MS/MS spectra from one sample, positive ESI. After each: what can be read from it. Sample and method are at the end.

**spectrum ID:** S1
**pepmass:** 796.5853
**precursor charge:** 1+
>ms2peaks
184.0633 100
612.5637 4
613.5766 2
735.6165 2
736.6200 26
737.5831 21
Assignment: Tentative composition C45H83NO8P+. A better scan would help confirm this. RT 19.7 min.

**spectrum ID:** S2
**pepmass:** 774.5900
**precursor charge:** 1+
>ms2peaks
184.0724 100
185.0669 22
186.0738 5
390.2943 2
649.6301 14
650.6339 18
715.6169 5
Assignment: Tentative composition C43H83NO8P+. What was isolated is the M+2 isotope of that ion. RT 19.7 min.

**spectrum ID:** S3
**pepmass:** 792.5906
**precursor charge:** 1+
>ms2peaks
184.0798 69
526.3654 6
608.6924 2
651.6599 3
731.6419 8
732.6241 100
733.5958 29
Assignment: Tentative composition C46H83NO7P+. Some main peaks are unassigned, so the spectrum may be mixed. RT 19.9 min.

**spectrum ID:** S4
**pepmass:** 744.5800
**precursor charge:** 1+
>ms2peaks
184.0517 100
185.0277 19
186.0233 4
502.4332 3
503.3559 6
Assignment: Tentative composition C42H81NO7P+. What was isolated is the M+2 isotope of that ion. RT 19.9 min.

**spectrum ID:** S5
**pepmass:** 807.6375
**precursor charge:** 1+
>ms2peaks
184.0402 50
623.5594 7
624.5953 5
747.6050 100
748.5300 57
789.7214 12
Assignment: Probably SM 42:5;O2, C47H87N2O6P, as [M+H]+. A better scan would help confirm this. RT 19.9 min.
Assigned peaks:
- m/z 747.6050 C46H84O5P+ (CH4N2O lost)
- m/z 184.0402 C11H6NO2+

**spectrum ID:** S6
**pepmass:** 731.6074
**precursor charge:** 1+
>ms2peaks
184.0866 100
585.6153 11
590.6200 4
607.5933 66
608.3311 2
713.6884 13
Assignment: Tentative composition C41H84N2O6P+. A better scan would help confirm this. RT 20.0 min.

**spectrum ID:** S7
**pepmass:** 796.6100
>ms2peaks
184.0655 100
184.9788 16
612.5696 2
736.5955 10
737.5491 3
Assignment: Tentative composition C46H85NO7P+. What was isolated is the M+2 isotope of that ion. RT 20.0 min.

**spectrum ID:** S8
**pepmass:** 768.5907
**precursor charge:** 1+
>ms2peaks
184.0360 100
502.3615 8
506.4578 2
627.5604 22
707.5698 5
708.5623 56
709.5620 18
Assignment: Tentative composition C44H83NO7P+. A better scan would help confirm this. RT 20.2 min.

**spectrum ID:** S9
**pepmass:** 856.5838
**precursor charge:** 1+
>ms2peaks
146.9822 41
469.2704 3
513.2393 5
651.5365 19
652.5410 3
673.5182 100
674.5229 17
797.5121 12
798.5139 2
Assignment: A weak lead: PC 40:6, C48H84NO8P, [M+Na]+. RT 20.2 min.
Assigned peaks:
- m/z 797.5121 C45H75NaO8P+ (C3H9N lost)
- m/z 513.2393 C27H39NaO6P+
- m/z 146.9822 C2H5NaO4P+

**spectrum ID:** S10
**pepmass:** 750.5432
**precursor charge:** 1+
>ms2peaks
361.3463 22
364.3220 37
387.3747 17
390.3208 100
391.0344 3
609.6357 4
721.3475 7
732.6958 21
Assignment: Tentative composition C43H77NO7P+. RT 20.3 min.

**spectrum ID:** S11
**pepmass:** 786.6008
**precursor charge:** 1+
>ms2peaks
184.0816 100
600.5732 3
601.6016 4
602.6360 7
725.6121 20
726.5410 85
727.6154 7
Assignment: Tentative composition C44H85NO8P+. A better scan would help confirm this. RT 20.4 min.

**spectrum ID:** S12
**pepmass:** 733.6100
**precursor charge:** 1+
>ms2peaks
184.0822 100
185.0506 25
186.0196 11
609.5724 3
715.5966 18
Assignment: Formula candidates: C44H81N2O6+ (score 0.54, explains 79%). If right, neutral C44H80N2O6, [M+H]+. Assuming C44H81N2O6+: peaks explained: 715.5966 C44H79N2O5+, 184.0822 C5H14NO6+. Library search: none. RT 20.4 min.

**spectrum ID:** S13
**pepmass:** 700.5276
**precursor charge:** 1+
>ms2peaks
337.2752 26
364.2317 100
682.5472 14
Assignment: Tentative composition C39H75NO7P+. Class: Glycerophospholipids. RT 20.5 min.
Assigned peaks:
- m/z 337.2752 C21H37O3+

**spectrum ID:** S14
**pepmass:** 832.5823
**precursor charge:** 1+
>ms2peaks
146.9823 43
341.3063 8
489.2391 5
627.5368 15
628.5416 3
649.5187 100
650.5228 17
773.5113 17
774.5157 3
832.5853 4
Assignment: A weak lead: PC 38:4, C46H84NO8P, [M+Na]+. RT 20.6 min.
Assigned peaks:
- m/z 832.5853 C46H84NNaO8P+ (precursor)
- m/z 773.5113 C43H75NaO8P+ (C3H9N lost)
- m/z 627.5368 C41H71O4+
- m/z 489.2391 C25H39NaO6P+
- m/z 341.3063 C21H41O3+
- m/z 146.9823 C2H5NaO4P+

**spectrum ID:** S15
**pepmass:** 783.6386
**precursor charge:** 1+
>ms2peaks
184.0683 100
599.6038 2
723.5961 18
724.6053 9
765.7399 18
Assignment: Tentative composition C45H88N2O6P+. RT 20.6 min.

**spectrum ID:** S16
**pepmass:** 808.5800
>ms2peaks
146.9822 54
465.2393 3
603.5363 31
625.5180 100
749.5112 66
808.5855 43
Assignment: Tentative composition C44H84NNaO8P+. Class: Glycerophospholipids. RT 20.8 min.
Assigned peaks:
- m/z 808.5855 C44H84NNaO8P+ (precursor)
- m/z 749.5112 C41H75NaO8P+ (C3H9N lost)
- m/z 603.5363 C39H71O4+
- m/z 146.9822 C2H5NaO4P+

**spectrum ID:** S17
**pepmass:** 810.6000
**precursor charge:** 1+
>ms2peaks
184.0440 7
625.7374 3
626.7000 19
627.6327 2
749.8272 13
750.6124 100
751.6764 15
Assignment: Tentative composition C46H85NO8P+. RT 20.9 min.

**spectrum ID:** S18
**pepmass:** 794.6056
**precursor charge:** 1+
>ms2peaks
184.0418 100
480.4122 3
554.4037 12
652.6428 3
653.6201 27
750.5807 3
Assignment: Tentative composition C46H85NO7P+. Another ion of the same compound would help confirm this. RT 21.0 min.

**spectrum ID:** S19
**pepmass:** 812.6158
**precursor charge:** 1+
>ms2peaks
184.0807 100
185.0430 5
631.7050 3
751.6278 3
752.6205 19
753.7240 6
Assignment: Tentative composition C46H87NO8P+. A better scan would help confirm this. RT 21.0 min.

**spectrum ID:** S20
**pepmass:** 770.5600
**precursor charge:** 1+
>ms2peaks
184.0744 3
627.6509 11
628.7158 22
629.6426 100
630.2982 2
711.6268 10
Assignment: Tentative composition C43H79NO8P+. What was isolated is the M+2 isotope of that ion. RT 21.1 min.

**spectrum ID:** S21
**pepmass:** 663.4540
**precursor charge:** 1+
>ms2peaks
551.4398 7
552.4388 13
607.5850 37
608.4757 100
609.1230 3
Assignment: Ion formula C42H64O4P+; adduct and structure open. A better scan would help confirm this. RT 21.1 min.

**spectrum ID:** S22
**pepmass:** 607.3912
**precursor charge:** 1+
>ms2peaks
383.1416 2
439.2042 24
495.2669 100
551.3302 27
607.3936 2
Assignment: C38H56O4P+; most likely C38H55O4P as [M+H]+. No structure assigned. Class: Organic phosphoric acids and derivatives. RT 21.1 min.
Assigned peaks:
- m/z 607.3936 C38H56O4P+ (precursor)
- m/z 551.3302 C34H48O4P+ (C4H8 lost)
- m/z 495.2669 C30H40O4P+
- m/z 439.2042 C26H32O4P+
Ranked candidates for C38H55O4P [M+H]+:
- 16% CC(C)(C)c1ccc(OP(=O)(Oc2ccc(C(C)(C)C)cc2C(C)(C)C)Oc2ccc(C(C)(C)C)cc2C(C)(C)C)cc1 (in silico)
- 4% (2-tert-butylphenyl) bis(2,4-ditert-butylphenyl) phosphate, CC(C)(C)c1ccc(OP(=O)(Oc2ccccc2C(C)(C)C)Oc2ccc(C(C)(C)C)cc2C(C)(C)C)c(C(C)(C)C)c1
- 80% other

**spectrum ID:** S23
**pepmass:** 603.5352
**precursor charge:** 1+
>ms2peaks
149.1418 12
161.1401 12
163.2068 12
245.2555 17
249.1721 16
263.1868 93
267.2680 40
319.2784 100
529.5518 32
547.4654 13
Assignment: Tentative composition C39H71O4+. A better scan would help confirm this. RT 21.2 min.

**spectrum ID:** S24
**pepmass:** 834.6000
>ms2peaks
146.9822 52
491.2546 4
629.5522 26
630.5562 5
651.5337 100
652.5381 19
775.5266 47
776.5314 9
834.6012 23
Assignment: Tentative composition C46H86NNaO8P+. Class: Glycerophospholipids. RT 21.3 min.
Assigned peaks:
- m/z 834.6012 C46H86NNaO8P+ (precursor)
- m/z 775.5266 C43H77NaO8P+ (C3H9N lost)
- m/z 629.5522 C41H73O4+
- m/z 146.9822 C2H5NaO4P+

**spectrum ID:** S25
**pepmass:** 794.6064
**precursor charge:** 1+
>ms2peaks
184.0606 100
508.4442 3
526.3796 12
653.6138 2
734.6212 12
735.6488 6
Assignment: Probably PC 38:3, C46H86NO8P, as [M+H-H2O]+. RT 21.4 min.
Assigned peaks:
- m/z 526.3796 C30H55O5P+•
- m/z 184.0606 C8H10NO4+

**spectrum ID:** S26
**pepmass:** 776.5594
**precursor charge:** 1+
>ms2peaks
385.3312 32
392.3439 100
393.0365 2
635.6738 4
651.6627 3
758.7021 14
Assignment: Ion formula C45H79NO7P+; adduct and structure open. Class: Glycerophospholipids. A better scan would help confirm this. RT 21.5 min.
Assigned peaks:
- m/z 385.3312 C23H45O4+

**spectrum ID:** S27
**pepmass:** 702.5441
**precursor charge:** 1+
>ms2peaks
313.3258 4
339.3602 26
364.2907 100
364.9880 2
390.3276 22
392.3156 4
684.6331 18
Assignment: Tentative composition C39H77NO7P+. Class: Glycerophospholipids. A better scan would help confirm this. RT 21.7 min.

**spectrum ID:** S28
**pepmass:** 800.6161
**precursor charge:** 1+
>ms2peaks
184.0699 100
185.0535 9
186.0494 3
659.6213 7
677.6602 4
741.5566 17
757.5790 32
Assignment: Ion formula C45H87NO8P+; adduct and structure open. RT 21.8 min.

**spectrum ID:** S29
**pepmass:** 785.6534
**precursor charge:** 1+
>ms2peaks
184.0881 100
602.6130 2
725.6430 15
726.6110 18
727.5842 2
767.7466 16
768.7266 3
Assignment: Probably SM 40:2;O2, C45H89N2O6P, as [M+H]+. RT 21.9 min.

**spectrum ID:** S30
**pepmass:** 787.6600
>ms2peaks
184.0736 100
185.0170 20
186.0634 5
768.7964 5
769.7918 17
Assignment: A weak lead: SM 40:2;O2, C45H89N2O6P, [M+H]+. What was isolated is the M+2 isotope of that ion. RT 22.0 min.

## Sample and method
Organism: Homo sapiens
MS platform: LTQ Velos ETD
Study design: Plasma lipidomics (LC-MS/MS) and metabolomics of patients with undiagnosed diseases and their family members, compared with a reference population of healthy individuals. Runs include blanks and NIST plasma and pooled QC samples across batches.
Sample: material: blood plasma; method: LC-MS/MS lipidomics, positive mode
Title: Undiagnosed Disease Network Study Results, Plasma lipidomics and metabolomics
